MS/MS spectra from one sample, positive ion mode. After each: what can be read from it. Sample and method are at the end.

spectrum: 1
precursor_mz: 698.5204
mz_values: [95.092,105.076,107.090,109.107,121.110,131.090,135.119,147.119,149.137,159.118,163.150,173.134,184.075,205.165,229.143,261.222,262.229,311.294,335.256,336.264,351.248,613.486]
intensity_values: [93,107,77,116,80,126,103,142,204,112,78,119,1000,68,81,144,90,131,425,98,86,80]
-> Small ions: 173.134 C13H17+, 159.118 C12H15+, 147.119 C11H15+. RT = 8.0 min

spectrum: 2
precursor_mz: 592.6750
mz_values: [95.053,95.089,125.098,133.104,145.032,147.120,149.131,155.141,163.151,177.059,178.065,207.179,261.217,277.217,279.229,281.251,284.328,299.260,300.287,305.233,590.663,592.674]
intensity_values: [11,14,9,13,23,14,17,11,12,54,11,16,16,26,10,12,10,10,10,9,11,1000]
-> The ion is C41H86N+. This scan alone may not settle the call. RT = 8.1 min

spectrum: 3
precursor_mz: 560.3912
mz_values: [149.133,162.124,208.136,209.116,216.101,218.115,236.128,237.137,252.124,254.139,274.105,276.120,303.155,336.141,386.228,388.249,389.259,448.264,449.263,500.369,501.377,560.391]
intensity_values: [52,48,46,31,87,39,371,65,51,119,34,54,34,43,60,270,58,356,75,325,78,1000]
assignment: ["C11H17+",null,null,"C10H18NaO3+","C11H15NNaO2+","C11H17NNaO2+",null,"C13H19NO3+•",null,null,"C13H17NNaO4+","C13H19NNaO4+",null,"C15H23NNaO6+",null,"C21H35NNaO4+",null,null,null,null,null,"precursor"]
-> C31H55NNaO6+; most likely C31H55NO6 as [M+Na]+. No structure assigned. RT = 8.4 min

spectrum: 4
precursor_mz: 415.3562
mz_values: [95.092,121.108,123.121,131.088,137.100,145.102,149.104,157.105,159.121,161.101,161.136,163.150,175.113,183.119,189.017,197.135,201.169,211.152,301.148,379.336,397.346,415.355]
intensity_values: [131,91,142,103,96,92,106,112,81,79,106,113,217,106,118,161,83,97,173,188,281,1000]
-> Ranked ion formulas (unconfirmed): C28H47O2+ 0.49. Neutral losses: 2 H2O to 379.336. Small ions: 145.102 C11H13+. RT = 8.4 min

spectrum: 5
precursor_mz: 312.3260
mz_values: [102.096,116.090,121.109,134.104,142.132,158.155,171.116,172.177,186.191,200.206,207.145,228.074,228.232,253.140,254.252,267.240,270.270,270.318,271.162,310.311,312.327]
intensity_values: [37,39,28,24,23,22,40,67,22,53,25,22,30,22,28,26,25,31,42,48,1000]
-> Best ion formula, uncertain: C20H42NO+. This scan alone may not settle the call. RT = 8.4 min

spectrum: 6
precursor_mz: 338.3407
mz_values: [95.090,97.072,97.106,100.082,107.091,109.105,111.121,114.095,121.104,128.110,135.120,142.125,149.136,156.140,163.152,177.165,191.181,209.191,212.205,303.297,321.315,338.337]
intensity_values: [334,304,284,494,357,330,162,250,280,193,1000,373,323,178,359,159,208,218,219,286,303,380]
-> The ion is C22H44NO+. Much of the strong signal is not assigned to this ion. RT = 8.4 min

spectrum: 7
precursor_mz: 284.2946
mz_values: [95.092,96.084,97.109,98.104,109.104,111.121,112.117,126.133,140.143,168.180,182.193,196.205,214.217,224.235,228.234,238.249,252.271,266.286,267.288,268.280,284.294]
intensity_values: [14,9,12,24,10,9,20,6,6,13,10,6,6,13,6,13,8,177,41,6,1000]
assignment: [null,null,null,null,null,null,null,null,null,null,null,null,null,null,null,null,"C17H34N+ (CH4O lost)","C18H36N+ (H2O lost)",null,null,"precursor"]
-> C18H38NO+; most likely C18H37NO as [M+H]+. No structure assigned. This scan alone may not settle the call. RT = 8.5 min

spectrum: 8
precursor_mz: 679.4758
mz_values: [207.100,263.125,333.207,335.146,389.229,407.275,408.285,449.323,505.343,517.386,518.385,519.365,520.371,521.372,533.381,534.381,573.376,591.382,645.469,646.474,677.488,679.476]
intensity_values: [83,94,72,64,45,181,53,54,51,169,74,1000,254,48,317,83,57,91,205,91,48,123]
assignment: ["C10H16NaO3+",null,null,null,"C21H34NaO5+",null,null,"C25H46NaO5+","C26H49O9+","C30H54NaO5+",null,"C29H52NaO6+",null,null,"C30H54NaO6+",null,null,null,null,null,null,"precursor"]
-> Best ion formula, uncertain: C37H68NaO9+. RT = 8.5 min

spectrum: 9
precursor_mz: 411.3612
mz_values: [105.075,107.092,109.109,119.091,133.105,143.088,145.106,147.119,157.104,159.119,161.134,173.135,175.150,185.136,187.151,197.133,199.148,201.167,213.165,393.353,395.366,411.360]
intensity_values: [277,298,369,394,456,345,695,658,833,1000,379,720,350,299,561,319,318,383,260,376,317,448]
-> The ion is C29H47O+. This scan alone may not settle the call. Much of the strong signal is not assigned to this ion. RT = 8.5 min

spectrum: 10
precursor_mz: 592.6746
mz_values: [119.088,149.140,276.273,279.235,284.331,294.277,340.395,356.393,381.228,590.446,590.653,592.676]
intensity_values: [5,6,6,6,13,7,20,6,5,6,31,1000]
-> Best ion formula, uncertain: C41H86N+. This scan alone may not settle the call. RT = 8.6 min

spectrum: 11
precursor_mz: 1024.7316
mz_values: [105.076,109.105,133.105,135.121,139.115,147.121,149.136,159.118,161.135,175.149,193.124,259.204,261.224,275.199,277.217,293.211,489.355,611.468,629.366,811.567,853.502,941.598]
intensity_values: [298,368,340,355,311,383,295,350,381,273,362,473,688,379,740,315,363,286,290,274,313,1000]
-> Small ions: 159.118 C12H15+. RT = 8.6 min

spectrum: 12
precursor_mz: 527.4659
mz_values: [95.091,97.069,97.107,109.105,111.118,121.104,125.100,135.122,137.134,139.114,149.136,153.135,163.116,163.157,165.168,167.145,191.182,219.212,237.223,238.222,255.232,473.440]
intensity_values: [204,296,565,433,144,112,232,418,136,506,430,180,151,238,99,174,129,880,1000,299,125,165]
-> The ion is C32H63O5+. Much of the strong signal is not assigned to this ion. RT = 8.7 min

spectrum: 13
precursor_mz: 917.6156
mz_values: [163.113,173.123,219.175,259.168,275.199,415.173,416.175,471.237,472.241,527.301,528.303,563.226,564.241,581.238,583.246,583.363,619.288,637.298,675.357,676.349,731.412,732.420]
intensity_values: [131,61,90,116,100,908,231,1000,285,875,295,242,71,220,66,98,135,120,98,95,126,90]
assignment: ["C11H15O+",null,"C15H23O+",null,null,"C30H23O2+",null,"C34H31O2+",null,"C31H43O7+",null,null,null,"C32H37O10+",null,"C35H51O7+",null,null,"C40H51O9+",null,null,null]
-> Tentatively CC(C)(C)c1cc(CCC(=O)OCC(CO)(COC(=O)CCc2cc(C(C)(C)C)c(O)c(C(C)(C)C)c2)COC(=O)CCc2cc(C(C)(C)C)c(O)c(C(C)(C)C)c2)cc(C(C)(C)C)c1O (C56H84O10, [M+H]+). This scan alone may not settle the call. RT = 8.7 min.
Chance of each structure for C56H84O10 [M+H]+: CC(C)(C)c1cc(CCC(=O)OCC(CO)(COC(=O)CCc2cc(C(C)(C)C)c(O)c(C(C)(C)C)c2)COC(=O)CCc2cc(C(C)(C)C)c(O)c(C(C)(C)C)c2)cc(C(C)(C)C)c1O: 68% | not listed: 32%

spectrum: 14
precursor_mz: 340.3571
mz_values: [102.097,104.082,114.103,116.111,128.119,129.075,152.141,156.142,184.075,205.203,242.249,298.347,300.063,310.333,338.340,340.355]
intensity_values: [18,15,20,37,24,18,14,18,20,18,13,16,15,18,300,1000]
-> Small ions: 114.103 C5H12N3+, 104.082 C3H10N3O+. RT = 8.8 min

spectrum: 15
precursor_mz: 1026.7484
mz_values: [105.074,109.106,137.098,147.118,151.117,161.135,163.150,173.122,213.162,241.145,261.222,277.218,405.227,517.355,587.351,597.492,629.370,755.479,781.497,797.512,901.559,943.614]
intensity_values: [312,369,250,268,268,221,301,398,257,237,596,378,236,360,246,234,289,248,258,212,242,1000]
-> Best ion formula, uncertain: C61H105NO9P+. RT = 8.8 min

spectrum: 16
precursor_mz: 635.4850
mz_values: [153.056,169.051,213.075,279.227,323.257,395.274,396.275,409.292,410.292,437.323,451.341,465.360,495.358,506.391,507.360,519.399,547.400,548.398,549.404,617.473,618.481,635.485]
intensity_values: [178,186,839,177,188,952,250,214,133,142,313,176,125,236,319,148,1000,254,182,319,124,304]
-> Unknown. RT = 8.8 min

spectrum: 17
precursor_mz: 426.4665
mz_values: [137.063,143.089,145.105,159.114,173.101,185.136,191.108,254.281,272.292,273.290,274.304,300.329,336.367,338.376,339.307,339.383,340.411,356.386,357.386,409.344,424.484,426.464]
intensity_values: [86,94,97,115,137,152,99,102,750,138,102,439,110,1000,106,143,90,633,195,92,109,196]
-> Best ion formula, uncertain: C28H60NO+. RT = 8.9 min

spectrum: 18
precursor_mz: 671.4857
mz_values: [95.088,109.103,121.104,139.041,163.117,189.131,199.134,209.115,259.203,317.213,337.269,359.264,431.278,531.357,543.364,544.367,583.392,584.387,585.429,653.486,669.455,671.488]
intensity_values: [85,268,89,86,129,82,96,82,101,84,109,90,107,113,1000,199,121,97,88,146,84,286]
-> Best ion formula, uncertain: C39H68NaO7+. This ion alone may not settle the call. RT = 8.9 min

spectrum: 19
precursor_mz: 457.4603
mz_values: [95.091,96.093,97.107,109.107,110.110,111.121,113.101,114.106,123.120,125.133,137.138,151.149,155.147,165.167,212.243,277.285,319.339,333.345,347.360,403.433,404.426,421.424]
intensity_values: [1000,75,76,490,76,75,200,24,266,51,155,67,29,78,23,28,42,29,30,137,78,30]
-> C29H61O3+; most likely C29H60O3 as [M+H]+. No structure assigned. Much of the strong signal is not assigned to this ion. RT = 9.0 min

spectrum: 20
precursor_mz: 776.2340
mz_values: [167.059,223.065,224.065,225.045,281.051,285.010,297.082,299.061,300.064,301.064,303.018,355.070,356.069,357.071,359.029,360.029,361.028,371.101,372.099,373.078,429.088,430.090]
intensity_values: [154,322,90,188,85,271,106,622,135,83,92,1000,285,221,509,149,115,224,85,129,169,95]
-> Reads as siloxane background ion. RT = 9.0 min

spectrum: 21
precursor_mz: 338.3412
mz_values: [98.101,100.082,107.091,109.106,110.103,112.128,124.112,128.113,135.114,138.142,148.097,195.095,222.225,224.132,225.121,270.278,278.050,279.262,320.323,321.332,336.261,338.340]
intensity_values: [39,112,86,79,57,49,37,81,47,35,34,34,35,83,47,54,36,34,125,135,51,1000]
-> Small ions: 124.112 C8H14N+. RT = 9.1 min

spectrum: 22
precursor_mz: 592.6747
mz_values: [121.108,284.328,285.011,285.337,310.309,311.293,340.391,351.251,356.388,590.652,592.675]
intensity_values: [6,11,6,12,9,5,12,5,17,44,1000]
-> The ion is C41H86N+. This scan alone may not settle the call. RT = 9.1 min

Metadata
Listed for the study as a whole: Trachymyrmex septentrionalis, Trichoderma sp. JKS1884
Mass spectrometer: maXis
Material: fungus garden
Treatment: PBS control
Time: day 4
Extract: dichloromethane:methanol 2:1
Dataset: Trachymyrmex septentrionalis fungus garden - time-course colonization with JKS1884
